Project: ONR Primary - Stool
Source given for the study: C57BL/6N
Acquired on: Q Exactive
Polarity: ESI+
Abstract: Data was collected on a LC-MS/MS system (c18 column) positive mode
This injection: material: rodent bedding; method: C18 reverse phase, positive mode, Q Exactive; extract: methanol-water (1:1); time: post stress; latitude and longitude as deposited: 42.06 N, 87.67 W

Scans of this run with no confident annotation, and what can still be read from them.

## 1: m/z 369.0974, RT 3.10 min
(145.0283, 31) [C9H5O2+] (151.0388, 18) [C8H7O3+] (175.0389, 10) [C10H7O3+] (176.0703, 7) (177.0546, 100) [C10H9O3+] (193.0974, 10) (207.0650, 13) [C11H11O4+] (245.0441, 21) [C13H9O5+] (265.0851, 7) [C17H13O3+] (351.0833, 9)
Result: Likely formula C20H16O7 ([M+H]+, ion C20H17O7+). Estimated probability 0.78.

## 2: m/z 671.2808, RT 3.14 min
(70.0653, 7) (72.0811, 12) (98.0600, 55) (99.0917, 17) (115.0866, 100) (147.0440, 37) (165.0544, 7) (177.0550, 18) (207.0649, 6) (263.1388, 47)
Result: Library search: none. Candidate ion formulas, none certain: C34H43N2O12+, score 0.23. Small ions: 115.0866 C5H11N2O+, 99.0917 C5H11N2+, 98.0600 C5H8NO+, 72.0811 C4H10N+, 70.0653 C4H8N+.

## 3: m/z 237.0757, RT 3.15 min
(69.0338, 11) [C4H5O+] (135.0803, 13) [C9H11O+] (147.0440, 9) [C9H7O2+] (163.0753, 23) [C10H11O2+] (165.0546, 4) [C9H9O3+] (191.0701, 27) [C11H11O3+] (193.0495, 58) [C10H9O4+] (219.0652, 100) [C12H11O4+] (220.0687, 5) (237.0757, 57) [precursor]
Result: [M+H]+ of C12H12O5; best candidate, uncertain: Radicinin, CC=Cc1cc2c(c(=O)o1)C(=O)C(O)C(C)O2. Estimated probability 0.65.
Candidates for C12H12O5 [M+H]+, with the chance of each: Radicinin, CC=Cc1cc2c(c(=O)o1)C(=O)C(O)C(C)O2: 0.65 | none of these: 0.35

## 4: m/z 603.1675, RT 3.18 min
(145.0283, 24) [C9H5O2+] (177.0545, 100) [C10H9O3+] (178.0578, 4) (265.1542, 11) (427.2072, 4)
Result: Best ion formula, uncertain: C27H32NaO14+. Estimated probability 0.72.

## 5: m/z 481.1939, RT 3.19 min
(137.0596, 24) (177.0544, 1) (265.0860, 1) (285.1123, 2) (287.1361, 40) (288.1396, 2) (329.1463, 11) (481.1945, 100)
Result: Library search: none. Candidate ion formulas, none certain: C24H30N2NaO7+, score 0.14.

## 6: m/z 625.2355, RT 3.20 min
(151.0391, 5) [C8H7O3+] (175.0367, 44) [C8H8NaO3+] (317.0637, 7) [C14H14NaO7+] (428.1460, 5) [C24H23NNaO5+] (463.1838, 100) [C24H28N2NaO6+] (464.1884, 13) (625.2346, 48) [precursor]
Result: Best ion formula, uncertain: C30H38N2NaO11+. This ion alone may not settle the call. Estimated probability 0.50.

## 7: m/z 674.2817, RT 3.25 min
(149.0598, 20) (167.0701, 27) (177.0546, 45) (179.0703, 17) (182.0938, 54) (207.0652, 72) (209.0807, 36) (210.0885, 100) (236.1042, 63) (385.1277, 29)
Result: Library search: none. Candidate ion formulas, none certain: C34H44NO13+, score 0.14.

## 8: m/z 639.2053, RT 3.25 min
(177.0545, 12) [C10H9O3+] (205.0470, 100) [C9H10NaO4+] (206.0502, 5) (213.1271, 5) [C15H17O+] (331.0810, 41) [C17H15O7+] (639.2017, 17) [precursor]
Result: Likely formula C31H36O13 ([M+Na]+, ion C31H36NaO13+). This scan alone may not settle the call. Estimated probability 0.75.

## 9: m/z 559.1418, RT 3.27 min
(133.9223, 11) (140.0675, 17) (163.0387, 18) [C9H7O3+] (221.0411, 19) [C9H10NaO5+] (235.1675, 21) (253.1804, 27) (361.0884, 100) [C16H18NaO8+] (419.1645, 14) (536.9450, 14)
Result: Best ion formula, uncertain: C25H28NaO13+. Estimated probability 0.86.
Candidates for C25H28O13 [M+Na]+, with the chance of each: COc1cc(C(=O)OCC2OC3c4c(cc(OC)c(OC)c4OC)C(=O)OC3C(O)C2O)cc(OC)c1O: 0.11 | none of these: 0.89

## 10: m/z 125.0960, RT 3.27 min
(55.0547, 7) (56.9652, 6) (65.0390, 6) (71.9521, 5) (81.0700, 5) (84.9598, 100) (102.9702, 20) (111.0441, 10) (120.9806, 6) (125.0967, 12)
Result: Likely formula C8H12O ([M+H]+, ion C8H13O+). Some main peaks are unassigned, so the spectrum may be mixed.

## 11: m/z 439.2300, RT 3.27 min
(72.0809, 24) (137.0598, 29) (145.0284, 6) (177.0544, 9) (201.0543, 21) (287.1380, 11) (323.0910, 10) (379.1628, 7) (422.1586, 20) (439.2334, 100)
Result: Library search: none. Formula: undetermined. Small ions: 137.0598 C8H9O2+, 72.0809 C4H10N+.

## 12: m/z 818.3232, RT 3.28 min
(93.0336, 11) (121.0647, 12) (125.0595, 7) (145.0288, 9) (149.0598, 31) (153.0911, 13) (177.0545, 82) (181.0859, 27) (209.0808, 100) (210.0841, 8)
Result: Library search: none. Formula: undetermined. Small ions: 153.0911 C9H13O2+, 125.0595 C7H9O2+, 121.0647 C8H9O+, 93.0336 C6H5O+.

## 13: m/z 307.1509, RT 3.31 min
(69.0337, 4) [C4H5O+] (81.0336, 15) [C5H5O+] (109.0284, 7) [C6H5O2+] (127.0388, 2) [C6H7O3+] (145.0284, 2) [C9H5O2+] (163.0389, 32) [C9H7O3+] (177.0534, 2) (181.0491, 8) [C9H9O4+] (263.1248, 6) [C13H20NaO4+] (307.1509, 100) [precursor]
Result: Best ion formula, uncertain: C15H24NaO5+. This ion alone may not settle the call. Estimated probability 0.64.

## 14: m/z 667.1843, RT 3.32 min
(109.0282, 11) [C6H5O2+] (146.0598, 100) (163.0390, 14) [C9H7O3+] (167.0313, 13) [C6H8NaO4+] (174.0551, 30) (177.0548, 48) [C10H9O3+] (192.0651, 27) (329.0854, 56) [C14H17O9+] (361.0905, 29) (667.1898, 28) [precursor]
Result: Composition C28H36NaO17+; not identified further. Likely class: Carboxylic acids and derivatives. This scan alone may not settle the call. Estimated probability 0.96.

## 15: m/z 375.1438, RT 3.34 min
(73.0286, 72) [C3H5O2+] (137.0597, 60) [C8H9O2+] (161.0597, 69) [C10H9O2+] (213.1274, 37) [C15H17O+] (253.0859, 100) [C16H13O3+] (270.0887, 27) [C16H14O4+•] (273.1123, 41) [C16H17O4+] (285.1109, 33) (311.0914, 39) [C18H15O5+] (357.1335, 38) [C20H21O6+]
Result: Tentatively COc1cc(C2Oc3c(OC)cc(C(=O)CCO)cc3C2CO)ccc1O or a related isomer (C20H22O7, [M+H]+). Estimated probability 0.50.
Candidates for C20H22O7 [M+H]+, with the chance of each: COc1cc(C2Oc3c(OC)cc(C(=O)CCO)cc3C2CO)ccc1O: 0.36 | none of these: 0.64

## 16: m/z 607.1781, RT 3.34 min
(121.0282, 4) (145.0260, 52) [C7H6NaO2+] (163.0390, 5) [C9H7O3+] (177.0539, 3) (205.0471, 100) [C9H10NaO4+] (206.0529, 6) (485.1424, 9) (607.1781, 13) [precursor]
Result: Tentatively benzoylpaeoniflorin, CC12CC3(O)OC(O1)C1(COC(=O)c4ccccc4)C3CC21OC1OC(COC(=O)c2ccccc2)C(O)C(O)C1O or a related isomer (C30H32O12, [M+Na]+). Estimated probability 0.66.
Candidates for C30H32O12 [M+Na]+, with the chance of each: benzoylpaeoniflorin, CC12CC3(O)OC(O1)C1(COC(=O)c4ccccc4)C3CC21OC1OC(COC(=O)c2ccccc2)C(O)C(O)C1O: 0.23 | COC1OC2(C)CC(=O)C3CC2(OC2OC(OC(=O)c4ccccc4)C(O)C(O)C2O)C13COC(=O)c1ccccc1: 0.13 | COC12CC3(C)OC(O1)C1(COC(=O)c4ccccc4)C2CC31OC1OC(OC(=O)c2ccccc2)C(O)C(O)C1O: 0.10 | 2'-O-Benzoylpaeoniflorin, CC12CC3(O)OC(O1)C1(COC(=O)c4ccccc4)C3CC21OC1OC(CO)C(O)C(O)C1OC(=O)c1ccccc1: 0.06 | none of these: 0.48

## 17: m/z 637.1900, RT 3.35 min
(145.0260, 57) [C7H6NaO2+] (151.0385, 4) (163.0390, 3) (177.0543, 6) [C10H9O3+] (205.0471, 100) [C9H10NaO4+] (206.0522, 7) (425.1201, 4) (440.1424, 8) (515.1536, 7) (637.1960, 10) [precursor]
Result: Likely formula C31H34O13 ([M+Na]+, ion C31H34NaO13+). Estimated probability 0.80.

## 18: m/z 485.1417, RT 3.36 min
(145.0284, 9) [C9H5O2+] (147.0439, 39) [C9H7O2+] (177.0545, 40) [C10H9O3+] (181.0495, 16) [C9H9O4+] (187.0366, 12) [C9H8NaO3+] (201.0521, 19) [C10H10NaO3+] (218.0554, 7) [C10H11NaO4+•] (290.0758, 25) [C13H15NaO6+•] (455.1307, 7) [C22H24NaO9+] (485.1418, 100) [precursor]
Result: Likely formula C23H26O10 ([M+Na]+, ion C23H26NaO10+). Estimated probability 0.82.

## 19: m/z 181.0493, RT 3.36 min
(65.0389, 12) [C5H5+] (85.0285, 10) [C4H5O2+] (91.0542, 10) [C7H7+] (93.0699, 14) [C7H9+] (121.0647, 26) (121.1010, 9) (149.0598, 20) (152.1069, 25) (163.0390, 29) [C9H7O3+] (181.0495, 100) [precursor]
Result: [M+H-H2O]+ of C9H10O5; best candidate, uncertain: Syringic acid, COc1cc(C(=O)O)cc(OC)c1O. Estimated probability 0.53.
Candidates for C9H10O5 [M+H-H2O]+, with the chance of each: Syringic acid, COc1cc(C(=O)O)cc(OC)c1O: 0.53 | none of these: 0.47

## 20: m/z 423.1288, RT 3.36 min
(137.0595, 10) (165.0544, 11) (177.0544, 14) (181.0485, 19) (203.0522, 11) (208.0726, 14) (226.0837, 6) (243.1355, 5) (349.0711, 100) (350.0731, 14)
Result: Composition C20H23O10+; not identified further. This ion alone may not settle the call.

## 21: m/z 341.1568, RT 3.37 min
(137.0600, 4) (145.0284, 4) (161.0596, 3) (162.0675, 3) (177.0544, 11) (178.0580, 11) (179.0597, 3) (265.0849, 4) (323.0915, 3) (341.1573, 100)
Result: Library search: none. Formula: undetermined. Small ions: 137.0600 C8H9O2+.

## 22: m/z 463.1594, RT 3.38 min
(125.0601, 13) [C7H9O2+] (137.0599, 15) [C8H9O2+] (147.0443, 20) [C9H7O2+] (151.0389, 57) [C8H7O3+] (177.0547, 13) [C10H9O3+] (178.0623, 51) [C10H10O3+•] (193.0496, 12) [C10H9O4+] (196.0729, 22) [C10H12O4+•] (201.0549, 12) [C12H9O3+] (301.0702, 100) [C16H13O6+]
Result: Best ion formula, uncertain: C23H27O10+. Estimated probability 0.69.

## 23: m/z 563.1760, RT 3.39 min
(145.0284, 6) [C9H5O2+] (177.0546, 25) [C10H9O3+] (211.0751, 4) [C14H11O2+] (239.0697, 7) [C15H11O3+] (243.1013, 4) [C15H15O3+] (265.1544, 4) (271.0962, 100) [C16H15O4+] (272.0994, 7) (299.0909, 20) [C17H15O5+] (337.0700, 4)
Result: Best ion formula, uncertain: C27H31O13+. Estimated probability 0.85.

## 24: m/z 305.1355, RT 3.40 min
(145.0282, 9) [C9H5O2+] (147.0438, 22) [C9H7O2+] (154.0644, 30) (177.0545, 20) [C10H9O3+] (201.1270, 14) [C14H17O+] (219.1377, 9) [C14H19O2+] (229.1220, 7) [C15H17O2+] (247.1336, 28) [C15H19O3+] (265.1436, 41) [C15H21O4+] (305.1351, 100) [precursor]
Result: Best ion formula, uncertain: C15H22NaO5+. This ion alone may not settle the call. Estimated probability 0.80.

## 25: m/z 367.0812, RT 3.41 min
(145.0284, 5) [C9H5O2+] (177.0544, 14) [C10H9O3+] (279.0652, 4) [C17H11O4+] (292.0360, 3) (307.0616, 9) (324.0619, 2) (335.0547, 29) [C19H11O6+] (336.0575, 4) (349.0710, 8) [C20H13O6+] (367.0808, 100) [precursor]
Result: Likely formula C20H14O7 ([M+H]+, ion C20H15O7+). Estimated probability 0.79.

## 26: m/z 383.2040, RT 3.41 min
(57.0341, 3) [C3H5O+] (81.0700, 6) [C6H9+] (99.0805, 16) [C6H11O+] (127.0752, 3) [C7H11O2+] (167.0706, 6) [C9H11O3+] (177.0551, 11) [C10H9O3+] (207.0650, 3) [C11H11O4+] (273.1853, 3) (291.1956, 6) [C18H27O3+] (383.2036, 100) [precursor]
Result: Best ion formula, uncertain: C18H32NaO7+. This scan alone may not settle the call. Estimated probability 0.88.

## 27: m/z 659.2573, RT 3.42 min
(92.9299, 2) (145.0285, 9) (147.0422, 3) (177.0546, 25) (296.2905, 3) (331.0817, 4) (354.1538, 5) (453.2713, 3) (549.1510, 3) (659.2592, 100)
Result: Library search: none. Candidate ion formulas, none certain: C34H40N2NaO10+, score 0.28.

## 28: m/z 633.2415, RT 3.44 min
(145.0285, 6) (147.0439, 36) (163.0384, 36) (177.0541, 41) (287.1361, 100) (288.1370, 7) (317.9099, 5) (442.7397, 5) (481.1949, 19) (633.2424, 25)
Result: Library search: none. Candidate ion formulas, none certain: C29H42KN2O11+, score 0.22.

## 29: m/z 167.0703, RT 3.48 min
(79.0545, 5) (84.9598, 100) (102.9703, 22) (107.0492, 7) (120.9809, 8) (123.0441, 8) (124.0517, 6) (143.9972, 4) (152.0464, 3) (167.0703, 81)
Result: Composition C9H11O3+; not identified further. This scan alone may not settle the call. Some main peaks are unassigned, so the spectrum may be mixed.

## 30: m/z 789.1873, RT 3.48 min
(97.0284, 23) [C5H5O2+] (151.0390, 16) [C8H7O3+] (315.0493, 3) (331.0809, 100) [C17H15O7+] (332.0844, 8) (507.1127, 4) [C23H23O13+]
Result: Likely formula C36H36O20 ([M+H]+, ion C36H37O20+). Estimated probability 0.76.
